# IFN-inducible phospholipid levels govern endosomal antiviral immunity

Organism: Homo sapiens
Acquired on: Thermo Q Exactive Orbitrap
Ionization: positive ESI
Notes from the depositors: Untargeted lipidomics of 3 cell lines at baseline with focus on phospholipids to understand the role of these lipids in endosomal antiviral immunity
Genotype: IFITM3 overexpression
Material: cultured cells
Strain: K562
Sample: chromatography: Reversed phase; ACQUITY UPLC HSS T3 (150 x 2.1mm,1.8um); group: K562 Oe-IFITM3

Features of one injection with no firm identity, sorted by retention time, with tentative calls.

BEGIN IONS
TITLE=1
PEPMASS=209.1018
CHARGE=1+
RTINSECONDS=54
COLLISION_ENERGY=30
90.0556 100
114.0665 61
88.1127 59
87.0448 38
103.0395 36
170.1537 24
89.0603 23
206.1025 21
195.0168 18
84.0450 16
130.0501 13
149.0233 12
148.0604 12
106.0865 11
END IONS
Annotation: Ion formula probably C8H17O6+. This spectrum alone may not be enough to confirm it. Much of the strong signal is not assigned to this ion.

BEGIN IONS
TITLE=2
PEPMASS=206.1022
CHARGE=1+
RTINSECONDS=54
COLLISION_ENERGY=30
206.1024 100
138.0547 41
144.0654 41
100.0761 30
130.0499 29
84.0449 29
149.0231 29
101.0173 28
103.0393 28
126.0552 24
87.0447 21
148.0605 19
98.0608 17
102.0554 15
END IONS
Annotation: C8H16NO5+; most likely C8H15NO5 as [M+H]+. No structure assigned.
Candidates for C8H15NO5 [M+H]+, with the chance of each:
CC(CO)NC(CCC(=O)O)C(=O)O: 18%
4-amino-5-(2-methoxyethoxy)-5-oxopentanoic acid, COCCOC(=O)C(N)CCC(=O)O: 6%
2-amino-5-(2-methoxyethoxy)-5-oxopentanoic acid, COCCOC(=O)CCC(N)C(=O)O: 4%
not listed: 72%
Assigned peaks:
84.0449: C4H6NO+
87.0447: C4H7O2+
98.0608: C5H8NO+
100.0761: C5H10NO+
102.0554: C4H8NO2+
103.0393: C4H7O3+
126.0552: C6H8NO2+ loss of C2H8O3
130.0499: C5H8NO3+ loss of C3H8O2
138.0547: C7H8NO2+ loss of CH8O3
144.0654: C6H10NO3+ loss of C2H6O2
148.0605: C5H10NO4+ loss of C3H6O
206.1024: C8H16NO5+ (precursor)

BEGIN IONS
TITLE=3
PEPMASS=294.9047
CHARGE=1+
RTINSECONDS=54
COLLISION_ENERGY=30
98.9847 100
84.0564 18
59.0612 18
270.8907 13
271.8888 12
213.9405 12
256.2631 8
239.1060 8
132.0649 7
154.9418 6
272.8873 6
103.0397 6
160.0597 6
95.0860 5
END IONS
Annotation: Low-mass fragments fit 84.0564 C3H6N3+. No confident formula. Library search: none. The spectrum may be mixed.

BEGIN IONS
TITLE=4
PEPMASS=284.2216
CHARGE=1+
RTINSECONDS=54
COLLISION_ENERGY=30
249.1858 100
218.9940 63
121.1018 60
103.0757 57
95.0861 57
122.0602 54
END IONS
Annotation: Ion formula probably C16H30NO3+.
Assigned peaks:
95.0861: C7H11+
103.0757: C5H11O2+
121.1018: C9H13+
122.0602: C7H8NO+
249.1858: C16H25O2+ loss of H2O + NH3

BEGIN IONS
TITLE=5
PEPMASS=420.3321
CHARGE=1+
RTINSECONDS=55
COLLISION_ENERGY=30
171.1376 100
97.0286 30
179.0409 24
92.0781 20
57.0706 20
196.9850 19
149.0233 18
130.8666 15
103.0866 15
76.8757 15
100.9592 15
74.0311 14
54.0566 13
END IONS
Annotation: Tentatively Triethylene glycol bis(2-ethylhexanoate), CCCCC(CC)C(=O)OCCOCCOCCOC(=O)C(CC)CCCC or a related isomer (C22H42O6, [M+NH4]+). The spectrum may be mixed.

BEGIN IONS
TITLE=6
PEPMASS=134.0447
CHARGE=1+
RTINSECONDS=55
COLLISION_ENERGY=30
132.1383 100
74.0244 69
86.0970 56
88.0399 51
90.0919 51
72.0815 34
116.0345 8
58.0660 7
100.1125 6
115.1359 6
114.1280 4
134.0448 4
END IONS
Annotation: Ion formula C4H8NO4+; adduct and structure open. Much of the strong signal is not assigned to this ion.

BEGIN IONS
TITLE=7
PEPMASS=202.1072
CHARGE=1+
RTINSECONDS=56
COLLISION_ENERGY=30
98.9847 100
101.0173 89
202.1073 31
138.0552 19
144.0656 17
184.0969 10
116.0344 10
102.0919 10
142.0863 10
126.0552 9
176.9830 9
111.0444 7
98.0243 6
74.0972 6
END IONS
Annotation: Ion formula C9H16NO4+; adduct and structure open. Another ion of the same compound would help confirm this. Much of the strong signal is not assigned to this ion.

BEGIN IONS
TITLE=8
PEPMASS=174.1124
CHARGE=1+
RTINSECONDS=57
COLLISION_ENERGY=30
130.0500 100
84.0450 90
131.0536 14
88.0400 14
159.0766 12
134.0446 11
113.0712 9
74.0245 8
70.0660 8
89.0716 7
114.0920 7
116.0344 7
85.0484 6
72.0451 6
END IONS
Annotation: C8H16NO3+; most likely C8H15NO3 as [M+H]+. No structure assigned.
Assigned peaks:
70.0660: C4H8N+
72.0451: C3H6NO+
74.0245: C2H4NO2+
84.0450: C4H6NO+ loss of C4H10O2
88.0400: C3H6NO2+ loss of C5H10O
114.0920: C6H12NO+ loss of C2H4O2
116.0344: C4H6NO3+ loss of C4H10
130.0500: C5H8NO3+ loss of C3H8
